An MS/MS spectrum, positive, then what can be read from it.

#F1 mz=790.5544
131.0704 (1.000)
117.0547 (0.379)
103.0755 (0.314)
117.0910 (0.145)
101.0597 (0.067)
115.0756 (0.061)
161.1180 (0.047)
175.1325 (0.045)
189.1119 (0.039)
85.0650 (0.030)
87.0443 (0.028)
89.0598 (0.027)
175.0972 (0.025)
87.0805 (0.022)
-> Ion formula probably C38H80NO15+. The call may need more than this one scan. (p = 0.53). Observed at 5.5 min.
Peak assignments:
  101.0597: C5H9O2+
  103.0755: C5H11O2+
  115.0756: C6H11O2+
  117.0547: C5H9O3+
  117.0910: C6H13O2+
  131.0704: C6H11O3+
  161.1180: C8H17O3+
  175.1325: C9H19O3+

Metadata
Species named by the depositors: Homo sapiens
Instrument: Q Exactive
Sample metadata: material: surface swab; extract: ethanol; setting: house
Data set: Homechem LCMS data
Repository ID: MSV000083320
